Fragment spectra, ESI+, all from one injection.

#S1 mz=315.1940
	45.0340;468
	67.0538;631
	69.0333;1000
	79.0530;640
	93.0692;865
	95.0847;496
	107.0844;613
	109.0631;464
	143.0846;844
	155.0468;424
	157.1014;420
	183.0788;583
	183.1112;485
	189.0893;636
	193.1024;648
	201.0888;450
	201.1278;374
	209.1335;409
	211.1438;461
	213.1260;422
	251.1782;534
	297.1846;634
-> Precursor loses H2O to 297.1846, CH2O2 + H2O to 251.1782. Ion formula C20H27O3+; adduct and structure open. Observed at 840 s.

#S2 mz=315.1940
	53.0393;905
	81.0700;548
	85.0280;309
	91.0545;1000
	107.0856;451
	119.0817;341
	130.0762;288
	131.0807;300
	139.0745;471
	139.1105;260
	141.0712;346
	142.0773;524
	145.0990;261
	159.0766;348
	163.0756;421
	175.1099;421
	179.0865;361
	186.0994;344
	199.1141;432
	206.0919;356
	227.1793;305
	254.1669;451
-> Ion formula C20H27O3+; adduct and structure open. Observed at 841 s.

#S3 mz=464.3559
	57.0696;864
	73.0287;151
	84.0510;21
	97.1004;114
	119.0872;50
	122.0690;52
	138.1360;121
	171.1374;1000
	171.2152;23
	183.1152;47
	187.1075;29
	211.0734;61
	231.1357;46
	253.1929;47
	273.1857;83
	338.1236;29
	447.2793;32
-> Likely Tetraethylene glycol di(2-ethylhexanoate), CCCCC(CC)C(=O)OCCOCCOCCOCCOC(=O)C(CC)CCCC (C24H46O7, [M+NH4]+). A better scan would help confirm this. Observed at 842 s.
Chance of each structure for C24H46O7 [M+NH4]+: Tetraethylene glycol di(2-ethylhexanoate), CCCCC(CC)C(=O)OCCOCCOCCOCCOC(=O)C(CC)CCCC: 70%; something else: 30%

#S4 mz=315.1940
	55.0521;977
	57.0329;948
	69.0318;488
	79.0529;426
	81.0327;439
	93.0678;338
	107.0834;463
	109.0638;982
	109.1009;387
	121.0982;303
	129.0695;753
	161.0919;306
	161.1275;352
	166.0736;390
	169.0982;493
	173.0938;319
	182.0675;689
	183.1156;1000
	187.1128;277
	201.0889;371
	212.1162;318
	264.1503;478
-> Ion formula C20H27O3+; adduct and structure open. Observed at 842 s.

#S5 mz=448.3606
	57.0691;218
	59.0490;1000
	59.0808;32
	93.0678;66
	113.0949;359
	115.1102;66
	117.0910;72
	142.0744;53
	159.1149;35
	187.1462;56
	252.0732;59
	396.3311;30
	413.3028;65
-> Low-mass fragments fit 117.0910 C6H13O2+, 59.0490 C3H7O+. Observed at 842 s.

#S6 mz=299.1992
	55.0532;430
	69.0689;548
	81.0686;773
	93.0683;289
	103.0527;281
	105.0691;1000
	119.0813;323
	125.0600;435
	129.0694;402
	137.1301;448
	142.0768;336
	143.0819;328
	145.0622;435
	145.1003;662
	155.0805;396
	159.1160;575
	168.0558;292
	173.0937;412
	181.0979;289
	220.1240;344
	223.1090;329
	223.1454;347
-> Ion formula C20H27O2+; adduct and structure open. Observed at 843 s.

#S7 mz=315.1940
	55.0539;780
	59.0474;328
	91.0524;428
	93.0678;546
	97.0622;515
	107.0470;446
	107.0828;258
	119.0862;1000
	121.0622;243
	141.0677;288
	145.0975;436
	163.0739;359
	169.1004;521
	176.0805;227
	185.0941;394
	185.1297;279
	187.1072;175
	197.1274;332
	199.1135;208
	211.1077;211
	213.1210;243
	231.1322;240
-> Ion formula C20H27O3+; adduct and structure open. Much of the strong signal is not assigned to this ion. Observed at 843 s.

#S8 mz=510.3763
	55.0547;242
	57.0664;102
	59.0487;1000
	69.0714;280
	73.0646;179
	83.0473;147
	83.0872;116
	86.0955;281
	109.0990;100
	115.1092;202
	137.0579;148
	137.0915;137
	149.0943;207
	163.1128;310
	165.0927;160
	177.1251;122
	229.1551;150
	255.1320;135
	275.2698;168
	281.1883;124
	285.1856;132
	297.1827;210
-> Ion formula probably C29H52NO6+. Much of the strong signal is not assigned to this ion. Observed at 844 s.

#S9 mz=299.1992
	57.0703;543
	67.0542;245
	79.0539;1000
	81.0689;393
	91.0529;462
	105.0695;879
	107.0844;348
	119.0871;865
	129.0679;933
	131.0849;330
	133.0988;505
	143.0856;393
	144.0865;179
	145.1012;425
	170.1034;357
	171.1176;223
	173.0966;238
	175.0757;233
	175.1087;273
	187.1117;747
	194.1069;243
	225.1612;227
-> Ion formula C20H27O2+; adduct and structure open. Observed at 844 s.

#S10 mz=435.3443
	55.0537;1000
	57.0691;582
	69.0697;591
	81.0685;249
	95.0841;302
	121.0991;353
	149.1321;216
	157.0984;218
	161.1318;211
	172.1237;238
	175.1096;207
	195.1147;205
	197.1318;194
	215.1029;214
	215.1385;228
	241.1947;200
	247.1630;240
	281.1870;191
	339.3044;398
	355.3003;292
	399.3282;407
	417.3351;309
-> Precursor loses H2O to 417.3351. Ion formula C27H47O4+; adduct and structure open. Observed at 844 s.

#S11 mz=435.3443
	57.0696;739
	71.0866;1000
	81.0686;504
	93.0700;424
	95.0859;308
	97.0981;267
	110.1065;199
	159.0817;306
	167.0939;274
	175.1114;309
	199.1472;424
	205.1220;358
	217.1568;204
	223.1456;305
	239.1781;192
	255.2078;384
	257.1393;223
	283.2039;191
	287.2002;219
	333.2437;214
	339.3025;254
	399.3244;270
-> Precursor loses 2 H2O to 399.3244. Ion formula probably C27H47O4+. A better scan would help confirm this. Observed at 845 s.

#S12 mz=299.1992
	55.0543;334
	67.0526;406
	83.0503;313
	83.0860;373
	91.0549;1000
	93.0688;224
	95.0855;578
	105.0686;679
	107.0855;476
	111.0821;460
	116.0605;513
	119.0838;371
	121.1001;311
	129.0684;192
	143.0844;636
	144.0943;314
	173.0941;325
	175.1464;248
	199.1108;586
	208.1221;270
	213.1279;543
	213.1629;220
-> Ion formula C20H27O2+; adduct and structure open. Observed at 845 s.

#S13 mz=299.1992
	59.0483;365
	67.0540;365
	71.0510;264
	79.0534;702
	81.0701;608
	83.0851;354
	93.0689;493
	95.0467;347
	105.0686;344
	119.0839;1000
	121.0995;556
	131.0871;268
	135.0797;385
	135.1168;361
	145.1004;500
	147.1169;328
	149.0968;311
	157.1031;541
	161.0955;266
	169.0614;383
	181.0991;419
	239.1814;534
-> Ion formula C20H27O2+; adduct and structure open. Observed at 846 s.

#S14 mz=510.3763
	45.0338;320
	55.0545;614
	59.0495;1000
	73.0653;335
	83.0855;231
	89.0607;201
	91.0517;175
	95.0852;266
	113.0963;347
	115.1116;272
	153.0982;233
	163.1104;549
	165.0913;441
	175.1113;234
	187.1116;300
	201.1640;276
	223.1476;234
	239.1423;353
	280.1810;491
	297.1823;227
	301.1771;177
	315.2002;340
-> Ion formula probably C29H52NO6+. Observed at 846 s.

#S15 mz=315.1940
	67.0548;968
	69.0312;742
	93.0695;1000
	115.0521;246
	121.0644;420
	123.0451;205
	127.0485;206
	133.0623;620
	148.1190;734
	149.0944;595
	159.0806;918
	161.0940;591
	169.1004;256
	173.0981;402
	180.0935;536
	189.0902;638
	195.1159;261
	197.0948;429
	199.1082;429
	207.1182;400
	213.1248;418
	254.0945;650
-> Ion formula C20H27O3+; adduct and structure open. Much of the strong signal is not assigned to this ion. Observed at 847 s.

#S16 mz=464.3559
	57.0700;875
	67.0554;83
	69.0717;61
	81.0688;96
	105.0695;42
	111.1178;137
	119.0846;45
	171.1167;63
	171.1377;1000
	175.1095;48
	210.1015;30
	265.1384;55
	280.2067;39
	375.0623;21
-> Likely Tetraethylene glycol di(2-ethylhexanoate), CCCCC(CC)C(=O)OCCOCCOCCOCCOC(=O)C(CC)CCCC (C24H46O7, [M+NH4]+). A better scan would help confirm this. Observed at 847 s.
Chance of each structure for C24H46O7 [M+NH4]+: Tetraethylene glycol di(2-ethylhexanoate), CCCCC(CC)C(=O)OCCOCCOCCOCCOC(=O)C(CC)CCCC: 70%; something else: 30%

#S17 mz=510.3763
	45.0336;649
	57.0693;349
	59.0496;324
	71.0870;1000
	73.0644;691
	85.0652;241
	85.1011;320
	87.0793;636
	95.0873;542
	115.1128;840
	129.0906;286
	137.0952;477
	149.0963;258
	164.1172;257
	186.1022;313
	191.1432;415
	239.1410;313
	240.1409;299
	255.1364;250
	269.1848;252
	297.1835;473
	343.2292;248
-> Low-mass fragments fit 149.0963 C10H13O+, 85.1011 C6H13+, 59.0496 C3H7O+, 57.0693 C4H9+, 45.0336 C2H5O+. Observed at 848 s.

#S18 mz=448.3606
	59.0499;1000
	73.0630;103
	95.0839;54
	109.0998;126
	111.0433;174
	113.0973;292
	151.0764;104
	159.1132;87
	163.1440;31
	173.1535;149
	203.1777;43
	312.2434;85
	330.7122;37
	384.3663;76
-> Low-mass fragments fit 159.1132 C7H15N2O2+, 59.0499 C3H7O+. Ranked ion formulas (unconfirmed): C24H50NO6+, score 0.09. Observed at 849 s.

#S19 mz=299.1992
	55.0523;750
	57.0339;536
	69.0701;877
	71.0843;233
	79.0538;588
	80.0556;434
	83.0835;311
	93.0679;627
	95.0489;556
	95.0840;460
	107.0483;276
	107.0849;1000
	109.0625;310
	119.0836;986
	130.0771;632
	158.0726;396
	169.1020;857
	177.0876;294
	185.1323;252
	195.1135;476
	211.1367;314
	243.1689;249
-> Ion formula C20H27O2+; adduct and structure open. Much of the strong signal is not assigned to this ion. Observed at 849 s.

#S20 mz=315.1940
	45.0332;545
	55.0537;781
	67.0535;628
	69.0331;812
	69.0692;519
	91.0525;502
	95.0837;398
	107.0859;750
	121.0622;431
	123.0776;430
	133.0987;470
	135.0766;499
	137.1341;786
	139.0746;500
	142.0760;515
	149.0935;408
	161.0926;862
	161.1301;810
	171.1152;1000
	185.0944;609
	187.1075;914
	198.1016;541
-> Ion formula probably C20H27O3+. Much of the strong signal is not assigned to this ion. Observed at 849 s.

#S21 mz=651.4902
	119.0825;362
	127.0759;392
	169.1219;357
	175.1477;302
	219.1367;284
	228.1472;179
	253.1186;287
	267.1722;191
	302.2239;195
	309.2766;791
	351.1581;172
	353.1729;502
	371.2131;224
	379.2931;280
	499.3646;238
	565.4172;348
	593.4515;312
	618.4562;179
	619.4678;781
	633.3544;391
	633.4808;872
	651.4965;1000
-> Precursor loses H2O to 633.4808, CH4O to 619.4678. Low-mass fragments fit 127.0759 C7H11O2+. Observed at 849 s.

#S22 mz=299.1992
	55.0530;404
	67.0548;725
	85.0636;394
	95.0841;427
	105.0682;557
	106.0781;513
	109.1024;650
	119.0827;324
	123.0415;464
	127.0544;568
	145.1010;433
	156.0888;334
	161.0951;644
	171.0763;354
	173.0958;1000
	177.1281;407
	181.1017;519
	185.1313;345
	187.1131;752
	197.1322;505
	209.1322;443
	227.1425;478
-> Ion formula C20H27O2+; adduct and structure open. Observed at 850 s.

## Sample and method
Source: Sandwithia guyanensis
MS platform: 6520 Quadrupole Time-of-Flight LC/MS
Preparation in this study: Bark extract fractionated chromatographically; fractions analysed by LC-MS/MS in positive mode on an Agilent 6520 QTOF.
Study design: Untargeted LC-MS/MS profiling of a Sandwithia guyanensis bark extract and its chromatographic fractions. The runs are fractions of one extract, so no group comparison is designed.
Material: bark
Fraction: F5
Dataset: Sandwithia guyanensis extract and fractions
